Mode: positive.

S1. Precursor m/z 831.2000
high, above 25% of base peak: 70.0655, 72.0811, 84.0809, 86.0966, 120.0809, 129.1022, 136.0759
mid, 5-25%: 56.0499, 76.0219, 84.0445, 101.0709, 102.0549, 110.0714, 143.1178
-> Low-mass fragments fit 143.1178 C7H15N2O+, 136.0759 C8H10NO+, 129.1022 C6H13N2O+, 120.0809 C8H10N+, 110.0714 C5H8N3+, 102.0549 C4H8NO2+, 101.0709 C4H9N2O+, 86.0966 C5H12N+, 84.0809 C5H10N+, 84.0445 C4H6NO+, 72.0811 C4H10N+, 70.0655 C4H8N+, 56.0499 C3H6N+. No formula scored well. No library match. RT 330 s.

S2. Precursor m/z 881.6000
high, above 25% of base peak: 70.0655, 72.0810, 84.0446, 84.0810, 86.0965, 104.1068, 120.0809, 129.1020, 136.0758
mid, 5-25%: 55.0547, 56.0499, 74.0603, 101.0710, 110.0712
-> Low-mass fragments fit 136.0758 C8H10NO+, 120.0809 C8H10N+, 110.0712 C5H8N3+, 104.1068 C5H14NO+, 101.0710 C4H9N2O+, 86.0965 C5H12N+, 84.0810 C5H10N+, 84.0446 C4H6NO+, 74.0603 C3H8NO+, 72.0810 C4H10N+, 70.0655 C4H8N+, 56.0499 C3H6N+, 55.0547 C4H7+. No formula scored well. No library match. RT 347 s.

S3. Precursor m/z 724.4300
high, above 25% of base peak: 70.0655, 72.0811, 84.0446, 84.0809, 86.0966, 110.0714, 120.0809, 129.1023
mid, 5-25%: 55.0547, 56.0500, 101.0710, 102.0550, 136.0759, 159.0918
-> Low-mass fragments fit 159.0918 C10H11N2+, 136.0759 C8H10NO+, 129.1023 C6H13N2O+, 120.0809 C8H10N+, 110.0714 C5H8N3+, 102.0550 C4H8NO2+, 101.0710 C4H9N2O+, 86.0966 C5H12N+, 84.0809 C5H10N+, 84.0446 C4H6NO+, 72.0811 C4H10N+, 70.0655 C4H8N+, 56.0500 C3H6N+, 55.0547 C4H7+. No formula scored well. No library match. RT 277 s.

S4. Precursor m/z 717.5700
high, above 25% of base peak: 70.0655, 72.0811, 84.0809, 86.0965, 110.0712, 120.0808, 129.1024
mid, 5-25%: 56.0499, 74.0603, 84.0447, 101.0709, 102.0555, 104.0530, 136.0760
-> Low-mass fragments fit 136.0760 C8H10NO+, 129.1024 C6H13N2O+, 120.0808 C8H10N+, 110.0712 C5H8N3+, 102.0555 C4H8NO2+, 101.0709 C4H9N2O+, 86.0965 C5H12N+, 84.0809 C5H10N+, 84.0447 C4H6NO+, 74.0603 C3H8NO+, 72.0811 C4H10N+, 70.0655 C4H8N+, 56.0499 C3H6N+. No formula scored well. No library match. RT 223 s.

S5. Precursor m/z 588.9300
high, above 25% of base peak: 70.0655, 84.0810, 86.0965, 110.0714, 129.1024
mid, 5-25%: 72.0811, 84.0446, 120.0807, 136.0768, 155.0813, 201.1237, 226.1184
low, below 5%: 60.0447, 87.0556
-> Low-mass fragments fit 129.1024 C6H13N2O+, 120.0807 C8H10N+, 110.0714 C5H8N3+, 86.0965 C5H12N+, 84.0810 C5H10N+, 84.0446 C4H6NO+, 72.0811 C4H10N+, 70.0655 C4H8N+. No formula scored well. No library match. RT 243 s.

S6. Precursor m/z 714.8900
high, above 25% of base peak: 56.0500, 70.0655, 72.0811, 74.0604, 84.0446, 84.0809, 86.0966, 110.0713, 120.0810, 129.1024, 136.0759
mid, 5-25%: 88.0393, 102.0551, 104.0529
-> Low-mass fragments fit 136.0759 C8H10NO+, 129.1024 C6H13N2O+, 120.0810 C8H10N+, 110.0713 C5H8N3+, 102.0551 C4H8NO2+, 88.0393 C3H6NO2+, 86.0966 C5H12N+, 84.0809 C5H10N+, 84.0446 C4H6NO+, 74.0604 C3H8NO+, 72.0811 C4H10N+, 70.0655 C4H8N+, 56.0500 C3H6N+. No formula scored well. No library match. RT 232 s.

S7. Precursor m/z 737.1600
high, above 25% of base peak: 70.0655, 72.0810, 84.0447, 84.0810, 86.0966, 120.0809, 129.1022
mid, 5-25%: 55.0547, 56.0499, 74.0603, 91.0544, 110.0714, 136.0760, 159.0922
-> Low-mass fragments fit 159.0922 C10H11N2+, 136.0760 C8H10NO+, 129.1022 C6H13N2O+, 120.0809 C8H10N+, 110.0714 C5H8N3+, 91.0544 C7H7+, 86.0966 C5H12N+, 84.0810 C5H10N+, 84.0447 C4H6NO+, 74.0603 C3H8NO+, 72.0810 C4H10N+, 70.0655 C4H8N+, 56.0499 C3H6N+, 55.0547 C4H7+. No formula scored well. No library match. RT 315 s.

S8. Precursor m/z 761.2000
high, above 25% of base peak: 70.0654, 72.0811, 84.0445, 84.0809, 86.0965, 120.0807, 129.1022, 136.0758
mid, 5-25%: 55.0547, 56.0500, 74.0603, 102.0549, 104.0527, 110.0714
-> Low-mass fragments fit 136.0758 C8H10NO+, 129.1022 C6H13N2O+, 120.0807 C8H10N+, 110.0714 C5H8N3+, 102.0549 C4H8NO2+, 86.0965 C5H12N+, 84.0809 C5H10N+, 84.0445 C4H6NO+, 74.0603 C3H8NO+, 72.0811 C4H10N+, 70.0654 C4H8N+, 56.0500 C3H6N+, 55.0547 C4H7+. No formula scored well. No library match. RT 296 s.

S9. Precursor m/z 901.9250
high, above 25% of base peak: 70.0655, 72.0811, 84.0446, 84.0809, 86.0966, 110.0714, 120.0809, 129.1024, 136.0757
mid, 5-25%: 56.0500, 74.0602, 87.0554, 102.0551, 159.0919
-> Low-mass fragments fit 159.0919 C10H11N2+, 136.0757 C8H10NO+, 129.1024 C6H13N2O+, 120.0809 C8H10N+, 110.0714 C5H8N3+, 102.0551 C4H8NO2+, 87.0554 C3H7N2O+, 86.0966 C5H12N+, 84.0809 C5H10N+, 84.0446 C4H6NO+, 74.0602 C3H8NO+, 72.0811 C4H10N+, 70.0655 C4H8N+, 56.0500 C3H6N+. No formula scored well. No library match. RT 283 s.

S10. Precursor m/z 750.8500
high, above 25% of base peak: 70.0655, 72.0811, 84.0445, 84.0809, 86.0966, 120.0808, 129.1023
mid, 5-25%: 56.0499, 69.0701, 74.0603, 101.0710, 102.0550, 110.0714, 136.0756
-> Low-mass fragments fit 136.0756 C8H10NO+, 129.1023 C6H13N2O+, 120.0808 C8H10N+, 110.0714 C5H8N3+, 102.0550 C4H8NO2+, 101.0710 C4H9N2O+, 86.0966 C5H12N+, 84.0809 C5H10N+, 84.0445 C4H6NO+, 74.0603 C3H8NO+, 72.0811 C4H10N+, 70.0655 C4H8N+, 69.0701 C5H9+, 56.0499 C3H6N+. No formula scored well. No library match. RT 295 s.

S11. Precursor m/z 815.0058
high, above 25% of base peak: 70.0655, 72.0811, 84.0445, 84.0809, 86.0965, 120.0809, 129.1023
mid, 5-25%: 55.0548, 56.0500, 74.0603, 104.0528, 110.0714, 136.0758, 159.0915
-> Low-mass fragments fit 159.0915 C10H11N2+, 136.0758 C8H10NO+, 129.1023 C6H13N2O+, 120.0809 C8H10N+, 110.0714 C5H8N3+, 86.0965 C5H12N+, 84.0809 C5H10N+, 84.0445 C4H6NO+, 74.0603 C3H8NO+, 72.0811 C4H10N+, 70.0655 C4H8N+, 56.0500 C3H6N+, 55.0548 C4H7+. No formula scored well. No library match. RT 289 s.

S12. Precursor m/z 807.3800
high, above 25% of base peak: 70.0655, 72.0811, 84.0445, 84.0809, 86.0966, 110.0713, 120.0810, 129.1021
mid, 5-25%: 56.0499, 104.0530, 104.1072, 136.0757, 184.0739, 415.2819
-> Low-mass fragments fit 136.0757 C8H10NO+, 120.0810 C8H10N+, 110.0713 C5H8N3+, 104.1072 C5H14NO+, 86.0966 C5H12N+, 84.0809 C5H10N+, 84.0445 C4H6NO+, 72.0811 C4H10N+, 70.0655 C4H8N+, 56.0499 C3H6N+. No formula scored well. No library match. RT 345 s.

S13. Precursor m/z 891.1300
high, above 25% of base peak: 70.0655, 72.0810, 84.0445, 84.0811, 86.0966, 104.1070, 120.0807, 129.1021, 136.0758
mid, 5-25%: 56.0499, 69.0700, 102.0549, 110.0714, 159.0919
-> Low-mass fragments fit 159.0919 C10H11N2+, 136.0758 C8H10NO+, 120.0807 C8H10N+, 110.0714 C5H8N3+, 104.1070 C5H14NO+, 102.0549 C4H8NO2+, 86.0966 C5H12N+, 84.0811 C5H10N+, 84.0445 C4H6NO+, 72.0810 C4H10N+, 70.0655 C4H8N+, 69.0700 C5H9+, 56.0499 C3H6N+. No formula scored well. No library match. RT 352 s.

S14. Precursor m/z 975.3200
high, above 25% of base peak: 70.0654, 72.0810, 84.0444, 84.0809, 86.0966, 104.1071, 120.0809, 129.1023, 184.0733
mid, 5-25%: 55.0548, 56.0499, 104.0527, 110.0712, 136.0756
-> Low-mass fragments fit 129.1023 C6H13N2O+, 120.0809 C8H10N+, 110.0712 C5H8N3+, 104.1071 C5H14NO+, 86.0966 C5H12N+, 84.0809 C5H10N+, 84.0444 C4H6NO+, 72.0810 C4H10N+, 70.0654 C4H8N+, 56.0499 C3H6N+, 55.0548 C4H7+. No formula scored well. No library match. RT 348 s.

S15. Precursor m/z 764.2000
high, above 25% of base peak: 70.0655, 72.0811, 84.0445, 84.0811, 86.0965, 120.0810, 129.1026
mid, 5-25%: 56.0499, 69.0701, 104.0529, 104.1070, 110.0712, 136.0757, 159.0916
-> Low-mass fragments fit 159.0916 C10H11N2+, 136.0757 C8H10NO+, 129.1026 C6H13N2O+, 120.0810 C8H10N+, 110.0712 C5H8N3+, 104.1070 C5H14NO+, 86.0965 C5H12N+, 84.0811 C5H10N+, 84.0445 C4H6NO+, 72.0811 C4H10N+, 70.0655 C4H8N+, 69.0701 C5H9+, 56.0499 C3H6N+. No formula scored well. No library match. RT 335 s.

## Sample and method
Species: Mus musculus
MS platform: Q Exactive
This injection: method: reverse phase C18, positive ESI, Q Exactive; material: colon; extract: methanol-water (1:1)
Study: ABX 3D Mouse Plates 1-16
MassIVE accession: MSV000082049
